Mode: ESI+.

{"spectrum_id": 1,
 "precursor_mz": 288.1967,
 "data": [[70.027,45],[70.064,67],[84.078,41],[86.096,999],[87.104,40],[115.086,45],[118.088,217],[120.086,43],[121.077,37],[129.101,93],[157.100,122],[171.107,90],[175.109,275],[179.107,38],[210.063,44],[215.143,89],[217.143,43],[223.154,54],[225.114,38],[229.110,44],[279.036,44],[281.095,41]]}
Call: Best ion formula, uncertain: C18H26NO2+. (p = 0.59). Retention time: 143 s.
Peaks:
- 215.143: C15H19O+ (C3H7NO lost)
- 157.100: C12H13+
- 118.088: C5H12NO2+
- 86.096: C5H12N+
- 70.064: C4H8N+
- 70.027: C3H4NO+

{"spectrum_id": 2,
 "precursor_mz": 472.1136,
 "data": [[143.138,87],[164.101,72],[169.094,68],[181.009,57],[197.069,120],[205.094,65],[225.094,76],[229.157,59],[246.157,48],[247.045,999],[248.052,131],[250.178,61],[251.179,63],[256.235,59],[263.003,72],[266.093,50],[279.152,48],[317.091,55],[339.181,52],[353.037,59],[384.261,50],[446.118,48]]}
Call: Best ion formula, uncertain: C26H16N4NaO4+. What was isolated is the M+1 isotope of that ion. (p = 0.59). Retention time: 221 s.

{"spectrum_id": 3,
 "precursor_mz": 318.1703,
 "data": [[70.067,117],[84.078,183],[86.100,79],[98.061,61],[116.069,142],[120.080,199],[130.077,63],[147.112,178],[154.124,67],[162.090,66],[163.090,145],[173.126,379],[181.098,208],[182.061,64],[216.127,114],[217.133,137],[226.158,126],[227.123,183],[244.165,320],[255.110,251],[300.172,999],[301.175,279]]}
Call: Best ion formula, uncertain: C18H24NO4+. This scan alone may not settle the call. Much of the strong signal is not assigned to this ion. Retention time: 137 s.

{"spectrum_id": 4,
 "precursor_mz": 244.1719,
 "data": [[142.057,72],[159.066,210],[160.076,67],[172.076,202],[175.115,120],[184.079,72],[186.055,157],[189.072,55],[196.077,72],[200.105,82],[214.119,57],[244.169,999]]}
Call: Best ion formula, uncertain: C16H22NO+. Retention time: 453 s.

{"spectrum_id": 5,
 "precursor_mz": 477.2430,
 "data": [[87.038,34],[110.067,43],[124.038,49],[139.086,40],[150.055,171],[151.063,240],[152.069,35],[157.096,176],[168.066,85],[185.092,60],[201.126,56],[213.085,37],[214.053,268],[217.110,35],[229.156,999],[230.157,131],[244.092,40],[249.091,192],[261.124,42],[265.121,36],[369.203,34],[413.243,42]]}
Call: Ion C20H37N4O7S+, likely [M+H]+ of C20H36N4O7S; structure open. (p = 0.89). Retention time: 140 s.
Peaks:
- 261.124: C14H17N2O3+
- 214.053: C9H12NO3S+
- 201.126: C14H17O+
- 185.092: C8H13N2O3+
- 168.066: C8H10NO3+
- 157.096: C7H13N2O2+
- 150.055: C8H8NO2+
- 139.086: C7H11N2O+
Possible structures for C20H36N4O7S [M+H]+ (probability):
- 8% CCC(C)C(NC(=O)C1CCCN1C(=O)C(CCS(C)=O)NC(=O)C(N)C(C)O)C(=O)O (in silico)
- 3% CC(C)CC(NC(=O)C1CCCN1C(=O)C(CCS(C)=O)NC(=O)C(N)C(C)O)C(=O)O (in silico)
- 89% not listed

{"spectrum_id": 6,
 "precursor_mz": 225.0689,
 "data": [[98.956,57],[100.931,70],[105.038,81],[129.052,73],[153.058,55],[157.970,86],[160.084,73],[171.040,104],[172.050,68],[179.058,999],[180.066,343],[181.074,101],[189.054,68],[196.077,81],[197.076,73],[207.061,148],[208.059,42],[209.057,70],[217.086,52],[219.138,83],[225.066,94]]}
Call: Tentatively phenazine-1-carboxylic acid, O=C(O)c1cccc2nc3ccccc3nc12 (C13H8N2O2, [M+H]+). This scan alone may not settle the call. (p = 0.63). Retention time: 314 s.
Peaks:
- 225.066: C13H9N2O2+ precursor
- 179.058: C12H7N2+ (CH2O2 lost)
Possible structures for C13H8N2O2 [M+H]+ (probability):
- 63% phenazine-1-carboxylic acid, O=C(O)c1cccc2nc3ccccc3nc12
- 37% not listed

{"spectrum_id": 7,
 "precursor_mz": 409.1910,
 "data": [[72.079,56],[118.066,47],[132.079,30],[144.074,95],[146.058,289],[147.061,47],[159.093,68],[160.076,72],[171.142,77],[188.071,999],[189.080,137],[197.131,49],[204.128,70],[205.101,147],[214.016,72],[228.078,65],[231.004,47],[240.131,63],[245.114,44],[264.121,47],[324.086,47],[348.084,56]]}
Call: Best ion formula, uncertain: C22H25N4O4+. (p = 0.60). Retention time: 96 s.
Peaks:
- 264.121: C14H18NO4+
- 228.078: C12H10N3O2+
- 205.101: C16H13+
- 197.131: C15H17+
- 188.071: C11H10NO2+
- 160.076: C10H10NO+
- 159.093: C10H11N2+
- 118.066: C8H8N+
- 72.079: C4H10N+

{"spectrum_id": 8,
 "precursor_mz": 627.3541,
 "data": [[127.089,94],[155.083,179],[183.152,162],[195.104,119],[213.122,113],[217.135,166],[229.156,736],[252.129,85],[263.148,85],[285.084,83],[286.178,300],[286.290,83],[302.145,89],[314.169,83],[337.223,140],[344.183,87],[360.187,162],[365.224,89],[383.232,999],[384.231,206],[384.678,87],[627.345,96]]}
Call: Tentatively Isoleucine, L-prolyl-phenylalanyl-prolylglycyl-prolyl-, CCC(C)C(NC(=O)C1CCCN1C(=O)CNC(=O)C1CCCN1C(=O)C(Cc1ccccc1)NC(=O)C1CCCN1)C(=O)O or a related isomer (C32H46N6O7, [M+H]+). (p = 0.64). Retention time: 183 s.
Peaks:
- 627.345: C32H47N6O7+ precursor
- 360.187: C14H26N5O6+
- 302.145: C11H20N5O5+
- 252.129: C7H18N5O5+
- 229.156: C11H21N2O3+
- 217.135: C13H17N2O+
- 213.122: C10H17N2O3+
- 155.083: C7H11N2O2+
Possible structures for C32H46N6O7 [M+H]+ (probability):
- 64% Isoleucine, L-prolyl-phenylalanyl-prolylglycyl-prolyl-, CCC(C)C(NC(=O)C1CCCN1C(=O)CNC(=O)C1CCCN1C(=O)C(Cc1ccccc1)NC(=O)C1CCCN1)C(=O)O
- 36% not listed

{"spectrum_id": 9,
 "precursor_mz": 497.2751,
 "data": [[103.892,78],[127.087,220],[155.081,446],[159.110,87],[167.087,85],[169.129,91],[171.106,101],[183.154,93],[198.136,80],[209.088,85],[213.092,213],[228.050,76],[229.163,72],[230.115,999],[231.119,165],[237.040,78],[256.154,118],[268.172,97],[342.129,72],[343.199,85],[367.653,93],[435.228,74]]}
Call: Best ion formula, uncertain: C22H37N6O7+. Possibly formed in the source. (p = 0.79). Retention time: 142 s.
Peaks:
- 435.228: C21H31N4O6+ (CH6N2O lost)
- 342.129: C14H20N3O7+
- 230.115: C9H16N3O4+
- 209.088: C5H13N4O5+
- 198.136: C8H16N5O+
- 167.087: C13H11+
- 155.081: C7H11N2O2+
- 127.087: C6H11N2O+

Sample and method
Sample origin: Pseudomonas aeruginosa
Acquired on: microTOF LC
Preparation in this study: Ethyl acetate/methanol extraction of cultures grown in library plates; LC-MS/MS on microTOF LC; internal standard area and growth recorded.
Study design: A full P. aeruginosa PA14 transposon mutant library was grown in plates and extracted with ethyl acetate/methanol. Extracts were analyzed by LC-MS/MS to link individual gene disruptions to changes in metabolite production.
Extract: ethyl acetate/methanol
Strain: PA14
Genotype: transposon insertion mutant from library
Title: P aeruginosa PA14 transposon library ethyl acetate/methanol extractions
